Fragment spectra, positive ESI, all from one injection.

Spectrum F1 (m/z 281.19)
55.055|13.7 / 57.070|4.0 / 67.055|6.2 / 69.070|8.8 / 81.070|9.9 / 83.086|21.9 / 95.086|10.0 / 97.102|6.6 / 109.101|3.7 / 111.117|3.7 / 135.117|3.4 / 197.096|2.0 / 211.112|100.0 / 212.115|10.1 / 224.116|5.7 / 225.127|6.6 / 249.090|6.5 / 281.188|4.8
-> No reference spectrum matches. Formula: undetermined. Low-mass fragments fit 97.102 C7H13+, 95.086 C7H11+, 83.086 C6H11+, 81.070 C6H9+, 69.070 C5H9+, 67.055 C5H7+. RT 5.9 min.

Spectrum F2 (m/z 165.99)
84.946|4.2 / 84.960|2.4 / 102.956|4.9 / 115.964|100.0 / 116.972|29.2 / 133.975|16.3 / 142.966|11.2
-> Reads as inorganic or metal-containing ion. (p = 0.80). RT 6.0 min.

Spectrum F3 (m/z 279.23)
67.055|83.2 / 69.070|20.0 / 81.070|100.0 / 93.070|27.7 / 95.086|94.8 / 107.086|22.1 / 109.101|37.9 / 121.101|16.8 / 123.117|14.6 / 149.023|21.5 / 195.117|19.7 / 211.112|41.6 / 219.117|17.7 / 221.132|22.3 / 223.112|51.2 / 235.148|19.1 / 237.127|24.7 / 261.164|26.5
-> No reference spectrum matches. Formula: undetermined. Low-mass fragments fit 123.117 C9H15+, 69.070 C5H9+, 67.055 C5H7+. RT 6.0 min.

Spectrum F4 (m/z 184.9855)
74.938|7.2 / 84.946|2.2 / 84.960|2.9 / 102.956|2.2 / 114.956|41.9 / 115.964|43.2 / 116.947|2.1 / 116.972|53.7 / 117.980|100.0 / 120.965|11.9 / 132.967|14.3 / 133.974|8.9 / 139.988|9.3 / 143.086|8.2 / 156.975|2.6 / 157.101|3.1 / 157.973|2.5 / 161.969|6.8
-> Reads as inorganic or metal-containing ion. (p = 0.80). RT 6.0 min.

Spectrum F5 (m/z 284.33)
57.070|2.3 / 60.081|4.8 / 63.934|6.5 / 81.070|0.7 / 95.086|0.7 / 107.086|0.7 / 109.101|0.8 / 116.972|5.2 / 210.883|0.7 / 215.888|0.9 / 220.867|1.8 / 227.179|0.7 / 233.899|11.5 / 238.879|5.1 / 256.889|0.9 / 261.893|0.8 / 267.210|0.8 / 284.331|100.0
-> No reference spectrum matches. Formula: undetermined. Low-mass fragments fit 81.070 C6H9+, 60.081 C3H10N+, 57.070 C4H9+. RT 6.0 min.

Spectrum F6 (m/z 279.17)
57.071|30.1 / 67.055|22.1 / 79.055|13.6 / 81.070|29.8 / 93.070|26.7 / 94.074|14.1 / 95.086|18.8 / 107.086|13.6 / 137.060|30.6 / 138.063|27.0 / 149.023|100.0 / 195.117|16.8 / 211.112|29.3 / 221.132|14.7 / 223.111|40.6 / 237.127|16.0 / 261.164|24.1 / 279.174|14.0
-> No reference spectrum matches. Formula: undetermined. Low-mass fragments fit 107.086 C8H11+, 95.086 C7H11+, 93.070 C7H9+, 81.070 C6H9+, 79.055 C6H7+, 67.055 C5H7+, 57.071 C4H9+. RT 6.0 min.

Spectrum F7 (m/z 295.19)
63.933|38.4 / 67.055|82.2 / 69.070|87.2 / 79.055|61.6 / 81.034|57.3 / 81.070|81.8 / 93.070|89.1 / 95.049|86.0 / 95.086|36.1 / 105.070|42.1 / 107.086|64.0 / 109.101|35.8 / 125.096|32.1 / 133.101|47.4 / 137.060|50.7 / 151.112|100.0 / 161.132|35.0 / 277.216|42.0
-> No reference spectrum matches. Formula: undetermined. Low-mass fragments fit 151.112 C10H15O+, 107.086 C8H11+, 95.049 C6H7O+, 93.070 C7H9+, 81.070 C6H9+, 79.055 C6H7+, 69.070 C5H9+, 67.055 C5H7+. RT 6.0 min.

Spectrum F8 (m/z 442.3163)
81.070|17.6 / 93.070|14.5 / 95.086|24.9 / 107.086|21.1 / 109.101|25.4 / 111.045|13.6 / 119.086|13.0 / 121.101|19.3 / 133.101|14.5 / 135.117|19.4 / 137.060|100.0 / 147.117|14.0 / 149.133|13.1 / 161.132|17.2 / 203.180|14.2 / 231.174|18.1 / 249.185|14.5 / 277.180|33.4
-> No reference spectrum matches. Formula: undetermined. Low-mass fragments fit 161.132 C12H17+, 147.117 C11H15+, 111.045 C6H7O2+, 109.101 C8H13+, 107.086 C8H11+, 95.086 C7H11+, 93.070 C7H9+, 81.070 C6H9+. RT 6.0 min.

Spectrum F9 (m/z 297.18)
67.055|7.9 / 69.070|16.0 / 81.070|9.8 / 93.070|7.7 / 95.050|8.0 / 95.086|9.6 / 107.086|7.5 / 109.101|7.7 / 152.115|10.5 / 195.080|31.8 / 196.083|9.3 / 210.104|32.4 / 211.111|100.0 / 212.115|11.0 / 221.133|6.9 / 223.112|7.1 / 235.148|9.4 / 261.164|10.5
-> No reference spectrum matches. Formula: undetermined. Low-mass fragments fit 109.101 C8H13+, 107.086 C8H11+, 95.086 C7H11+, 95.050 C6H7O+, 93.070 C7H9+, 81.070 C6H9+, 69.070 C5H9+, 67.055 C5H7+. RT 6.1 min.

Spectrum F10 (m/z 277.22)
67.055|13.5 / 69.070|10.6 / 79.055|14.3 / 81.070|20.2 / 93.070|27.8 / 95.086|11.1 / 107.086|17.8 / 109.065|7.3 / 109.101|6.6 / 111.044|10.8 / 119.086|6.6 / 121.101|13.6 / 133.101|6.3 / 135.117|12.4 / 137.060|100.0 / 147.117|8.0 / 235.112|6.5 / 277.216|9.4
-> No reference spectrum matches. Formula: undetermined. Low-mass fragments fit 69.070 C5H9+, 67.055 C5H7+. RT 6.1 min.

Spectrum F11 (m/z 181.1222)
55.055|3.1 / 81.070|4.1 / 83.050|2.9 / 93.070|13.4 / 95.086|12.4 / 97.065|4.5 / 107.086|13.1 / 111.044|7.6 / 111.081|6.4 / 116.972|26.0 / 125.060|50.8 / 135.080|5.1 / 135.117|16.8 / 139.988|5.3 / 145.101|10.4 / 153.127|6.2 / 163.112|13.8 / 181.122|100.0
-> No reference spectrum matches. Formula: undetermined. Low-mass fragments fit 153.127 C10H17O+, 135.080 C9H11O+, 125.060 C7H9O2+, 111.081 C7H11O+, 111.044 C6H7O2+, 107.086 C8H11+, 95.086 C7H11+, 93.070 C7H9+. RT 6.1 min.

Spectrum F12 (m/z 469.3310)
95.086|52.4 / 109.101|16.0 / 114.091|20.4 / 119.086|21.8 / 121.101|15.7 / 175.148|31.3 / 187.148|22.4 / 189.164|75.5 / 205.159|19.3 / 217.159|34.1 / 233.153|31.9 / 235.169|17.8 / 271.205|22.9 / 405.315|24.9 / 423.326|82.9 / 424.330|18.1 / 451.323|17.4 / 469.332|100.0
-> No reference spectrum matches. Formula: undetermined. Low-mass fragments fit 119.086 C9H11+, 114.091 C6H12NO+, 109.101 C8H13+, 95.086 C7H11+. RT 6.1 min.

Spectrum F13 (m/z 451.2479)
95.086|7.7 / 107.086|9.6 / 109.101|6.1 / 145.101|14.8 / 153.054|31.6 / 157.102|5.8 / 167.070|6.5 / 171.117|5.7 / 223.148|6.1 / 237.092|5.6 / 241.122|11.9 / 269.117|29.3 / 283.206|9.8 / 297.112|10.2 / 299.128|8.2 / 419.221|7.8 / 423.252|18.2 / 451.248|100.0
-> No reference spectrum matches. Formula: undetermined. Low-mass fragments fit 171.117 C13H15+, 157.102 C12H13+, 153.054 C8H9O3+, 145.101 C11H13+, 109.101 C8H13+, 107.086 C8H11+, 95.086 C7H11+. RT 6.2 min.

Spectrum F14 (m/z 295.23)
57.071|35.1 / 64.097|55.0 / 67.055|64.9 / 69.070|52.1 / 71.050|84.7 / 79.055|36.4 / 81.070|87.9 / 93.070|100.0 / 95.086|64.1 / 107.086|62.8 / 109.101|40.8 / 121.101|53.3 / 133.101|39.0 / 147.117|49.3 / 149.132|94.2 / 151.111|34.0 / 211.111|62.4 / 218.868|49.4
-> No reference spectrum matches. Formula: undetermined. Low-mass fragments fit 95.086 C7H11+, 93.070 C7H9+, 81.070 C6H9+, 79.055 C6H7+, 71.050 C4H7O+, 69.070 C5H9+, 67.055 C5H7+, 57.071 C4H9+. RT 6.2 min.

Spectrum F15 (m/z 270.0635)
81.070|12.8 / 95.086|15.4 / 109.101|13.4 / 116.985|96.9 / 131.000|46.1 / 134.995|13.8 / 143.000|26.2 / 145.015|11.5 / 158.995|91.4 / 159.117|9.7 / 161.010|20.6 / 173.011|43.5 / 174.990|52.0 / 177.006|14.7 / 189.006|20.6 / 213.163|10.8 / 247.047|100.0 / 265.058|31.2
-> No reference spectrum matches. Formula: undetermined. Low-mass fragments fit 109.101 C8H13+, 95.086 C7H11+, 81.070 C6H9+. RT 6.2 min.

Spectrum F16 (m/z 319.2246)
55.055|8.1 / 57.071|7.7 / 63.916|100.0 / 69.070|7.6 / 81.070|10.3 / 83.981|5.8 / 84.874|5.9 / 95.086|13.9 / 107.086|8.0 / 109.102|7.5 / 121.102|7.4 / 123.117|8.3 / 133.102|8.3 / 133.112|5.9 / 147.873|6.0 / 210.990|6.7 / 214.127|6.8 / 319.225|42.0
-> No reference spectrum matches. Formula: undetermined. Low-mass fragments fit 123.117 C9H15+, 109.102 C8H13+, 107.086 C8H11+, 95.086 C7H11+, 81.070 C6H9+, 69.070 C5H9+, 57.071 C4H9+, 55.055 C4H7+. RT 6.2 min.

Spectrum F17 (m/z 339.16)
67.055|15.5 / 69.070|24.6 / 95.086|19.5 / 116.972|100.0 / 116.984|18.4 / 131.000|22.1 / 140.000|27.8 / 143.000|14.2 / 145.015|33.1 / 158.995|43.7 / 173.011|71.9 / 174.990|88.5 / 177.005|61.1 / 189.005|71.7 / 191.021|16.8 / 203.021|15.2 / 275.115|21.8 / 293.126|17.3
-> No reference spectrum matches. Formula: undetermined. Low-mass fragments fit 95.086 C7H11+, 69.070 C5H9+, 67.055 C5H7+. RT 6.2 min.

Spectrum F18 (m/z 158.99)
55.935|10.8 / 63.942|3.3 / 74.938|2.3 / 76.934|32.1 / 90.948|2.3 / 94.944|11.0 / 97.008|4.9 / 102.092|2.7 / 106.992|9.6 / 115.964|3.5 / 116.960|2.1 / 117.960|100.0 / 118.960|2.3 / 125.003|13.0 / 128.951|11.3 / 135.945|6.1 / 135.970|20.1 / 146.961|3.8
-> Reads as inorganic or metal-containing ion. (p = 0.80). RT 6.3 min.

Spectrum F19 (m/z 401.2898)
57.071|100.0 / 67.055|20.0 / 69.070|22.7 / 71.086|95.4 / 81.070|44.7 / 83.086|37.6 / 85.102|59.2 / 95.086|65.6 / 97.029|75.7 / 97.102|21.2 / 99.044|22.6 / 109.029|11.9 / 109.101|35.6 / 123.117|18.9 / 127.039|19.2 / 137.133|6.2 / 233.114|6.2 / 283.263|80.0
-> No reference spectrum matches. Formula: undetermined. Low-mass fragments fit 109.101 C8H13+, 97.029 C5H5O2+, 95.086 C7H11+, 85.102 C6H13+, 83.086 C6H11+, 81.070 C6H9+, 71.086 C5H11+, 69.070 C5H9+. RT 6.3 min.

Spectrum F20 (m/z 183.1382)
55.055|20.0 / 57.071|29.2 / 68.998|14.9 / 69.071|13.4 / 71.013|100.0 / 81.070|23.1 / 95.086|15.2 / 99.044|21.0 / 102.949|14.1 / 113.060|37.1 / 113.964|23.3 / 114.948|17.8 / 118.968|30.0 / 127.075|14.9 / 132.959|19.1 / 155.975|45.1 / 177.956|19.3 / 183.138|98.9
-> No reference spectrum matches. Formula: undetermined. Low-mass fragments fit 127.075 C7H11O2+, 113.060 C6H9O2+, 99.044 C5H7O2+, 95.086 C7H11+, 81.070 C6H9+, 71.013 C3H3O2+, 69.071 C5H9+. RT 6.3 min.

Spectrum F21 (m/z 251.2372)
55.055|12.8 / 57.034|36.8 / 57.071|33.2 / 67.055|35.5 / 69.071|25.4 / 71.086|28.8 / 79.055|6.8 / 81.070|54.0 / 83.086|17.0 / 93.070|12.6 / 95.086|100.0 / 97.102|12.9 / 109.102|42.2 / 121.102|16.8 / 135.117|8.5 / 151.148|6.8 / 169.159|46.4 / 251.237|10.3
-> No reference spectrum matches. Formula: undetermined. Low-mass fragments fit 169.159 C11H21O+, 109.102 C8H13+, 95.086 C7H11+, 83.086 C6H11+, 81.070 C6H9+, 71.086 C5H11+, 69.071 C5H9+, 67.055 C5H7+. RT 6.3 min.

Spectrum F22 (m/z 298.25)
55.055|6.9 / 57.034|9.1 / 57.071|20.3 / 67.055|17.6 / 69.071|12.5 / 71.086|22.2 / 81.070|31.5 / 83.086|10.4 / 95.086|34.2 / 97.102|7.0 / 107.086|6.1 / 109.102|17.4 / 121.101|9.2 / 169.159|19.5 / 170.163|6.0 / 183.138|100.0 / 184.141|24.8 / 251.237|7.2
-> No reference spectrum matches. Formula: undetermined. Low-mass fragments fit 169.159 C11H21O+, 109.102 C8H13+, 95.086 C7H11+, 83.086 C6H11+, 81.070 C6H9+, 71.086 C5H11+, 69.071 C5H9+, 67.055 C5H7+. RT 6.3 min.

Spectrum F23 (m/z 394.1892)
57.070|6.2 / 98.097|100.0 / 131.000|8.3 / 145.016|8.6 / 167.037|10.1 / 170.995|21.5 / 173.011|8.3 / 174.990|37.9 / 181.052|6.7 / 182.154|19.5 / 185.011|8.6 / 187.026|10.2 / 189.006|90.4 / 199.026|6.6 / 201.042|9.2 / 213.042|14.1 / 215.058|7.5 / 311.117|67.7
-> Reads as metal adduct ion. (p = 0.60). RT 6.3 min.

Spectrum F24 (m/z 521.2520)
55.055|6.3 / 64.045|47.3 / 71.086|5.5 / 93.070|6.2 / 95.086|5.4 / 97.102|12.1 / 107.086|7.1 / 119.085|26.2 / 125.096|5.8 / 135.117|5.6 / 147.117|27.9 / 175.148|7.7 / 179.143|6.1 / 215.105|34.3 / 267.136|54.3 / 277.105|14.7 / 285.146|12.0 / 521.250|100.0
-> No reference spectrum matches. Formula: undetermined. Low-mass fragments fit 147.117 C11H15+, 125.096 C8H13O+, 119.085 C9H11+, 107.086 C8H11+, 97.102 C7H13+, 95.086 C7H11+, 93.070 C7H9+, 71.086 C5H11+. RT 6.3 min.

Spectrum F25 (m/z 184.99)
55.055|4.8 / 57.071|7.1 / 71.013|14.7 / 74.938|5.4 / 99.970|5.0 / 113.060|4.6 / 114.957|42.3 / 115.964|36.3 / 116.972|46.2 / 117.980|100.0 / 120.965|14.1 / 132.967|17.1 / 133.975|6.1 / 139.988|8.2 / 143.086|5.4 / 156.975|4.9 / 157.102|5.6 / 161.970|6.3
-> Reads as inorganic or metal-containing ion. (p = 0.80). RT 6.3 min.

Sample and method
Sample origin: Euphorbiaceae
MS platform: Q-Exactive Plus
Preparation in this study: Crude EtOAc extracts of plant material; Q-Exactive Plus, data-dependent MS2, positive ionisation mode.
Material: plant crude extract
Extract: ethyl acetate
Setting: New Caledonia
Method: Q-Exactive Plus, ddMS2, positive mode
Project: New Caledonian Euphorbiaceae part1
